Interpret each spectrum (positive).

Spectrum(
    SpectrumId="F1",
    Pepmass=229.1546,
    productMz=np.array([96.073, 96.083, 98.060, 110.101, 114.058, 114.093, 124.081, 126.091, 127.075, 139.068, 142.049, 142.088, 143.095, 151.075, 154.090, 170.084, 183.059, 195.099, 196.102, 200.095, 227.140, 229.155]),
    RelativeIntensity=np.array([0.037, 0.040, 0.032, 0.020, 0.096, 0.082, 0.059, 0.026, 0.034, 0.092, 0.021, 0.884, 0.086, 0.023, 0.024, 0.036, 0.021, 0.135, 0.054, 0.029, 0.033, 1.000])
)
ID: Ion formula C11H21N2O3+; adduct and structure open. A better scan would help confirm this. It comes off at 22 s.

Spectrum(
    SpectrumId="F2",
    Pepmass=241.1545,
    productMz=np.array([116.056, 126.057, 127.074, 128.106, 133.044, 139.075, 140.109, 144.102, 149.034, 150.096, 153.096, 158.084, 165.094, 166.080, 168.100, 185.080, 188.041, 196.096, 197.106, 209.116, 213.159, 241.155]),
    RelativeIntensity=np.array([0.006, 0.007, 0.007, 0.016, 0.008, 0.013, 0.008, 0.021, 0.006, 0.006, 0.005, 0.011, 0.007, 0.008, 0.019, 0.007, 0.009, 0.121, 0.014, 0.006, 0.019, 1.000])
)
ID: Tentative composition C12H21N2O3+. It comes off at 22 s.
Peak formulas, by exact mass: 127.074 C7H11O2+ (C5H10N2O lost) | 128.106 C7H14NO+ (C5H7NO2 lost) | 139.075 C8H11O2+ (C4H10N2O lost) | 144.102 C7H14NO2+ (C5H7NO lost) | 168.100 C9H14NO2+ (C3H7NO lost) | 196.096 C10H14NO3+ (C2H7N lost) | 213.159 C11H21N2O2+ (CO lost) | 241.155 C12H21N2O3+ precursor

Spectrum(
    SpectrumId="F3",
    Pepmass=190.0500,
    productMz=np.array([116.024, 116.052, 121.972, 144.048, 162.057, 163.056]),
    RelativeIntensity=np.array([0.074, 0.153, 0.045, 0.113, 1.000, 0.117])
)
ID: Ion formula C10H8NO3+; adduct and structure open. A better scan would help confirm this. It comes off at 90 s.

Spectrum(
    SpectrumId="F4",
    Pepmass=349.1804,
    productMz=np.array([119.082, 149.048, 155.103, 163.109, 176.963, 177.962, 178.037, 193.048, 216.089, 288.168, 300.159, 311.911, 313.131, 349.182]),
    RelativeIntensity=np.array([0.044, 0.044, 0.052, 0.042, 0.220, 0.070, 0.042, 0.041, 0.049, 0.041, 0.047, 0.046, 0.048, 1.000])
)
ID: Tentative composition C14H30NaO8+. Another ion of the same compound would help confirm this. It comes off at 152 s.

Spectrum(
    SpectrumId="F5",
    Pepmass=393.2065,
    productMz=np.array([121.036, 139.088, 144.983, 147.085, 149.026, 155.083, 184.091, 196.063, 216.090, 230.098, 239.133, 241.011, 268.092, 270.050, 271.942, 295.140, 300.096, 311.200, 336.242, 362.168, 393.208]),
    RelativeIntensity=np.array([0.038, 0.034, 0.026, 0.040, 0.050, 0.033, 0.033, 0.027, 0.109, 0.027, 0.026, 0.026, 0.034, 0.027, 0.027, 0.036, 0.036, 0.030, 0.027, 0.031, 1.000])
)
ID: Tentative composition C16H34NaO9+. Another ion of the same compound would help confirm this. It comes off at 165 s.

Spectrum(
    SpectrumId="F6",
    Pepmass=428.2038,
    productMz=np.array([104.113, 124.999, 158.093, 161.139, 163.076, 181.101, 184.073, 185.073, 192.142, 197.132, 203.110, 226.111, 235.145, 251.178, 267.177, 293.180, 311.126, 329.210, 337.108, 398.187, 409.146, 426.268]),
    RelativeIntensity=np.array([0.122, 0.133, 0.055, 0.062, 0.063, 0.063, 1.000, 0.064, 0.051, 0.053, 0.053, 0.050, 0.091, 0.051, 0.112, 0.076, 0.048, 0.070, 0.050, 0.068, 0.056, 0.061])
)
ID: Probably LPC 9:1;O2, C17H34NO9P, as [M+H]+. A better scan would help confirm this. It comes off at 167 s.
Peak formulas, by exact mass: 124.999 C2H6O4P+ | 163.076 C10H11O2+ | 181.101 C14H13+ | 184.073 C5H15NO4P+ | 235.145 C11H24O3P+ (C6H11NO6 lost) | 251.178 C12H28O3P+ (C5H7NO6 lost) | 267.177 C12H27O6+ (C5H8NO3P lost) | 311.126 C12H24O7P+ (C5H11NO2 lost) | 329.210 C14H34O6P+ (C3HNO3 lost)

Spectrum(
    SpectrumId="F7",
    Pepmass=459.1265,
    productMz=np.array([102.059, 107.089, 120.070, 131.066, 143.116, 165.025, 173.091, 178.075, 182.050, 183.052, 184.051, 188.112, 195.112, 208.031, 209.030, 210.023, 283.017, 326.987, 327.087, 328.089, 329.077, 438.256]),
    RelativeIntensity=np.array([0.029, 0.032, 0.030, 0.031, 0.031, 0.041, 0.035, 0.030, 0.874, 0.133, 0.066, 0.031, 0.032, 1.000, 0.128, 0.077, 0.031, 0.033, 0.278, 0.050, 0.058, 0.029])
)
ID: [M+H]+ of C16H22N6O8S, probably CSc1nc(NC(=O)NC(C(=O)O)C(C)O)c2ncn(C3OC(CO)C(O)C3O)c2n1. It comes off at 167 s.
Ranked candidates for C16H22N6O8S [M+H]+: CSc1nc(NC(=O)NC(C(=O)O)C(C)O)c2ncn(C3OC(CO)C(O)C3O)c2n1 (72%) | none of these (28%)
Peak formulas, by exact mass: 182.050 C6H8N5S+ | 327.087 C11H15N6O4S+ (piece *n1cnc2c(NC(=O)NC(C(=O)O)C(C)O)nc(SC)nc21)

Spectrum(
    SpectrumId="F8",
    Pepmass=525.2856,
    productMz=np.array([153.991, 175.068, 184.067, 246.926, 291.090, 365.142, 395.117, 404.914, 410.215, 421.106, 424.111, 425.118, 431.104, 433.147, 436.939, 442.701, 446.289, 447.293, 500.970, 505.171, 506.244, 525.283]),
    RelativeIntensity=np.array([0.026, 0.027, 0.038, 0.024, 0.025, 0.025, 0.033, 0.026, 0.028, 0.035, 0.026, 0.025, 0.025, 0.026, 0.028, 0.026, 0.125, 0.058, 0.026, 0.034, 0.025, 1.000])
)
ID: Tentative composition C22H46NaO12+. Another ion of the same compound would help confirm this. It comes off at 188 s.

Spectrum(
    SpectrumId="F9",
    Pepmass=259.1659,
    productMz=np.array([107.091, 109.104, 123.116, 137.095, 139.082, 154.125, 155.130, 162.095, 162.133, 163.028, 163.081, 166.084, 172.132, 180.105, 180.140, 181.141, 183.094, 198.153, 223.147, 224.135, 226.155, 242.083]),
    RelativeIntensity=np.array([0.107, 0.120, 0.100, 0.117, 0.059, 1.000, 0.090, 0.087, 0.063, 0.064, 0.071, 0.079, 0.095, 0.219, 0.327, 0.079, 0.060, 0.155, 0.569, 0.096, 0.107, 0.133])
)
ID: Ion formula C12H23N2O4+; adduct and structure open. A better scan would help confirm this. Some main peaks are unassigned, so the spectrum may be mixed. It comes off at 197 s.

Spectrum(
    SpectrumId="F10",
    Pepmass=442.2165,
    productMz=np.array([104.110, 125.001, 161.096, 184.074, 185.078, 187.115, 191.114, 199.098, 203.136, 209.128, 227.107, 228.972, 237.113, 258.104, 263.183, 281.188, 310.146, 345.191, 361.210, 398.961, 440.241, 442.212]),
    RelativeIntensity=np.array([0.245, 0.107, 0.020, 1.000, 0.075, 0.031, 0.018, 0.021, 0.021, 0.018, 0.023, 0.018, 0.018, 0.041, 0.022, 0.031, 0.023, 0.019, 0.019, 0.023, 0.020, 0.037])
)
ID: Tentative composition C18H37NO9P+. Likely class: Glycerophospholipids. It comes off at 204 s.
Ranked candidates for C18H36NO9P [M+H]+: CC(=O)OC(COCCCCCCCC(=O)O)COP(=O)([O-])OCC[N+](C)(C)C (13%) | none of these (87%)
Peak formulas, by exact mass: 125.001 C2H6O4P+

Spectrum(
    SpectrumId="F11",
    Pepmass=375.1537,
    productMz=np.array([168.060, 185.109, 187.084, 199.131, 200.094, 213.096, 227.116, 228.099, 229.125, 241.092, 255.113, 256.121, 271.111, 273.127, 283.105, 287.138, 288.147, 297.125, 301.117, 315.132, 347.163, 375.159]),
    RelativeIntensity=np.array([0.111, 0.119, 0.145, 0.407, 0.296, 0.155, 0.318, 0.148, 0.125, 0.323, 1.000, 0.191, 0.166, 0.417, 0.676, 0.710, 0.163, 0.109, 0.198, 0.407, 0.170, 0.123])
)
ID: Likely formula C19H22N2O6 ([M+H]+, ion C19H23N2O6+). A better scan would help confirm this. It comes off at 212 s.
Ranked candidates for C19H22N2O6 [M+H]+: COC(=O)CCc1c(C=O)[nH]c(C=C2NC(=O)C(CCC(=O)O)=C2C)c1C (in silico) (7%) | Cc1c(C=O)[nH]c(Cc2[nH]c(C=O)c(C)c2CCC(=O)O)c1CCC(=O)O (4%) | COC(=O)CCc1c(C=C2NC(=O)C(C)=C2CCC(=O)O)[nH]c(C=O)c1C (in silico) (3%) | none of these (86%)
Peak formulas, by exact mass: 199.131 C11H19O3+ (C8H4N2O3 lost) | 227.116 C14H15N2O+ (C5H8O5 lost) | 255.113 C15H15N2O2+ (C4H8O4 lost) | 283.105 C16H15N2O3+ (C3H8O3 lost) | 287.138 C16H19N2O3+ (C3H4O3 lost) | 297.125 C17H17N2O3+ (C2H6O3 lost) | 301.117 C16H17N2O4+ (C3H6O2 lost) | 315.132 C17H19N2O4+ (C2H4O2 lost) | 375.159 C19H23N2O6+ precursor

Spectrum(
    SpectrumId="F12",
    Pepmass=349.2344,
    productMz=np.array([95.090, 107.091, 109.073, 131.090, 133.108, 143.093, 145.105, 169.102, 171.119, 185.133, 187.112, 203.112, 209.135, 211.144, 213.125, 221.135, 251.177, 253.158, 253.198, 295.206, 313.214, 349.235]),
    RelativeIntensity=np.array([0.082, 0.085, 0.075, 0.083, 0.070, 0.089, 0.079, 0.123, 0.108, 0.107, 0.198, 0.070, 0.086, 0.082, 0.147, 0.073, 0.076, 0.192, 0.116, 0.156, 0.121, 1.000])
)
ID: Tentative composition C21H33O4+. A better scan would help confirm this. It comes off at 217 s.

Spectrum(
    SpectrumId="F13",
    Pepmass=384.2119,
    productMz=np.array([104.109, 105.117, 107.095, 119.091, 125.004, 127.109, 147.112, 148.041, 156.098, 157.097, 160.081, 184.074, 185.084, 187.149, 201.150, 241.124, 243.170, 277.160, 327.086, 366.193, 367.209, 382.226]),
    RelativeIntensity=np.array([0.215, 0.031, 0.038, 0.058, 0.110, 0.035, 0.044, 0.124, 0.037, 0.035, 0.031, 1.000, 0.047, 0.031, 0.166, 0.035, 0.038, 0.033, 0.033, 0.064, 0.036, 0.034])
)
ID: Probably LPC 8:0, C16H34NO7P, as [M+H]+. It comes off at 226 s.
Peak formulas, by exact mass: 201.150 C11H21O3+ (C5H14NO4P lost)

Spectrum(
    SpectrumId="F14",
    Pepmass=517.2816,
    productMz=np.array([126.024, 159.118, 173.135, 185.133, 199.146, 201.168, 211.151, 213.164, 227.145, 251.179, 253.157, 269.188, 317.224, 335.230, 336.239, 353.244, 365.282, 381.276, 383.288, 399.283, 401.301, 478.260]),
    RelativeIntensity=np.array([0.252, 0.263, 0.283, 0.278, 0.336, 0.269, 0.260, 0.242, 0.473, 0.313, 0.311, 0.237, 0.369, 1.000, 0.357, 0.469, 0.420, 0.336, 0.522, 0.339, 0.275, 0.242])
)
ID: Tentative composition C26H45O8S+. Another ion of the same compound would help confirm this. It comes off at 239 s.
Peak formulas, by exact mass: 159.118 C12H15+ | 173.135 C10H21S+ | 185.133 C14H17+ | 199.146 C15H19+ | 201.168 C12H25S+ | 211.151 C13H23S+ | 213.164 C16H21+ | 251.179 C19H23+ | 253.157 C18H21O+ | 269.188 C19H25O+ | 317.224 C24H29+ | 353.244 C24H33O2+ (C2H12O6S lost)

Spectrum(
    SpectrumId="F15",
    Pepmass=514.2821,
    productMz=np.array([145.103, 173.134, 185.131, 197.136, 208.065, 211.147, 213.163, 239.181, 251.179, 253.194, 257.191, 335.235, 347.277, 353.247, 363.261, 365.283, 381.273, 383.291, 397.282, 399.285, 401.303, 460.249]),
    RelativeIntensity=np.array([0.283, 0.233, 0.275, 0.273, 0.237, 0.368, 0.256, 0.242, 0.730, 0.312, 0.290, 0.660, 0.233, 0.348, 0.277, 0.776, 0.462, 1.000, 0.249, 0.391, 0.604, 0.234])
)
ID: Tentative composition C26H44NO7S+. Likely class: Steroids and steroid derivatives. It comes off at 241 s.
Peak formulas, by exact mass: 145.103 C8H17S+ | 173.134 C10H21S+ | 185.131 C14H17+ | 197.136 C12H21S+ | 208.065 C7H14NO4S+ | 211.147 C16H19+ | 213.163 C16H21+ | 251.179 C19H23+ | 253.194 C19H25+ | 335.235 C24H31O+ (C2H13NO6S lost) | 353.247 C24H33O2+ (C2H11NO5S lost) | 460.249 C26H38NO4S+ (3 H2O lost)

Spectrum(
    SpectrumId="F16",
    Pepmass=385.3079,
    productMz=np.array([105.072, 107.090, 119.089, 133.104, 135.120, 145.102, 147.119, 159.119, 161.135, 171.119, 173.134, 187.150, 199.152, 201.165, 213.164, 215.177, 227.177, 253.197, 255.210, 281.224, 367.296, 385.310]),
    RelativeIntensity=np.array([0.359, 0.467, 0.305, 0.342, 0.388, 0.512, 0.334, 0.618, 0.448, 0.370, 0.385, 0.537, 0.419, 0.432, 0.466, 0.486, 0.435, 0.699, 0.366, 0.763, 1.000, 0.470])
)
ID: Ion formula C26H41O2+; adduct and structure open. May be an in-source fragment. It comes off at 250 s.

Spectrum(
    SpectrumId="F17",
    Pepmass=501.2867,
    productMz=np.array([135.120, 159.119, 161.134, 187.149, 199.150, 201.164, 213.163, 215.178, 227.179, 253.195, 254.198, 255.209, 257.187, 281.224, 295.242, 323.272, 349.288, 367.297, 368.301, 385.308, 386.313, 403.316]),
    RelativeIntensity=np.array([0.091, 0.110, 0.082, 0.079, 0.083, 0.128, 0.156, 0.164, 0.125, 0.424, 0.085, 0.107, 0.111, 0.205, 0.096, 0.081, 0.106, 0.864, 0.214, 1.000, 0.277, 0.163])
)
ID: Ion formula C26H45O7S+; adduct and structure open. Some main peaks are unassigned, so the spectrum may be mixed. It comes off at 252 s.

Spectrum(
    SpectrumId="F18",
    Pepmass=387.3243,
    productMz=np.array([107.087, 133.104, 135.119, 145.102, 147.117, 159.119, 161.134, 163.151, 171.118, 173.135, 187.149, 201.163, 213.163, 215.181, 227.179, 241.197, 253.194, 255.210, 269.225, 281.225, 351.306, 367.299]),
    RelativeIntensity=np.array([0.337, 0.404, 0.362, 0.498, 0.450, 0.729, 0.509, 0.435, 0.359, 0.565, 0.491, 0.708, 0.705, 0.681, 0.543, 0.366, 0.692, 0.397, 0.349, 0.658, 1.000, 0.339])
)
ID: Tentative composition C26H43O2+. Another ion of the same compound would help confirm this. It comes off at 289 s.
Peak formulas, by exact mass: 145.102 C11H13+ | 147.117 C11H15+ | 187.149 C14H19+ | 201.163 C15H21+ (C11H22O2 lost) | 213.163 C16H21+ (C10H22O2 lost) | 215.181 C16H23+ (C10H20O2 lost) | 227.179 C17H23+ (C9H20O2 lost) | 241.197 C18H25+ (C8H18O2 lost) | 255.210 C19H27+ (C7H16O2 lost) | 269.225 C20H29+ (C6H14O2 lost) | 351.306 C26H39+ (2 H2O lost)

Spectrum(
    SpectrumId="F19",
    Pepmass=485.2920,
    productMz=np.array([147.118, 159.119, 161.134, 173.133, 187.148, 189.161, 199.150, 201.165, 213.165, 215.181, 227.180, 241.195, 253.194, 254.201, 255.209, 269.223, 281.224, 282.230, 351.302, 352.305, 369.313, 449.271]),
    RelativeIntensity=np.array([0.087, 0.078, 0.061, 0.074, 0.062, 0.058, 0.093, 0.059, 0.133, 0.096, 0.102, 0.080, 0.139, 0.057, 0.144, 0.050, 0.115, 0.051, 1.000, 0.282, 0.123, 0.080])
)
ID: Ion formula C26H45O6S+; adduct and structure open. Some main peaks are unassigned, so the spectrum may be mixed. It comes off at 291 s.

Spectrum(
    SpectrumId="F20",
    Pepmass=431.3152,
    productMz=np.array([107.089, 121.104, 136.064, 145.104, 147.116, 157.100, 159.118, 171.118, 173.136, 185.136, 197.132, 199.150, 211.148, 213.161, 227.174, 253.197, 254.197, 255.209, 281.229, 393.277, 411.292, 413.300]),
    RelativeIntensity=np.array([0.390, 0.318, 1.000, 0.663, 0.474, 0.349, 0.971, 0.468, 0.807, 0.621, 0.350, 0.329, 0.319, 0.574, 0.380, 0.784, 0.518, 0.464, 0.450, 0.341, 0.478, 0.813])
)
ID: Ion formula C27H43O4+; adduct and structure open. A better scan would help confirm this. It comes off at 303 s.

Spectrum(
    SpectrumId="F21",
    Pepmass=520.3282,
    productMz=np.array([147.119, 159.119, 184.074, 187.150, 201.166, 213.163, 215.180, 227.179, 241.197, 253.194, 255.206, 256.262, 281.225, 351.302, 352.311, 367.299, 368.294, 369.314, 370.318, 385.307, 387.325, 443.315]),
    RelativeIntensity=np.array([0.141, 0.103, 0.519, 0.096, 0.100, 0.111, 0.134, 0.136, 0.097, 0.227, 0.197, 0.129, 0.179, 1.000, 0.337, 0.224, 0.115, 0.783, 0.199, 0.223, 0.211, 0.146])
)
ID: No confident match or formula. It comes off at 305 s.

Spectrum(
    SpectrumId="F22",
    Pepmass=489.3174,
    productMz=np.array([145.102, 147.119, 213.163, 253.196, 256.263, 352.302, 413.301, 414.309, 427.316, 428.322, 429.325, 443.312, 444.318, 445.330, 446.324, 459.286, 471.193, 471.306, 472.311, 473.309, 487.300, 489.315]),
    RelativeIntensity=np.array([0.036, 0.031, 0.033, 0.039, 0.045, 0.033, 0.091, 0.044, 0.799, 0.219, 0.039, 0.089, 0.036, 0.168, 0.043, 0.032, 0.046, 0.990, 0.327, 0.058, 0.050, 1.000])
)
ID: Likely formula C27H46O6 ([M+Na]+, ion C27H46NaO6+). It comes off at 312 s.
Ranked candidates for C27H46O6 [M+Na]+: CC(CCC(O)C(C)C(=O)O)C1CCC2C3C(O)CC4CC(O)CCC4(C)C3CC(O)C12C (7%) | CC(CCCC(C)(O)C(=O)O)C1CCC2C3C(O)CC4CC(O)CCC4(C)C3CC(O)C12C (5%) | none of these (88%)
Peak formulas, by exact mass: 427.316 C26H44NaO3+ (CH2O3 lost) | 443.312 C26H44NaO4+ (CH2O2 lost) | 445.330 C26H46NaO4+ (CO2 lost) | 471.306 C27H44NaO5+ (H2O lost) | 489.315 C27H46NaO6+ precursor

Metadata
Source given for the study: animalia
Acquired on: maXis
Preparation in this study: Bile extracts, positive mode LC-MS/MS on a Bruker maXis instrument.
Material: bile
Method: positive mode LC-MS/MS, maXis
Data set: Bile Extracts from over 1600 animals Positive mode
Keywords: Bile Acids, Animals, Bile Salts
Accession: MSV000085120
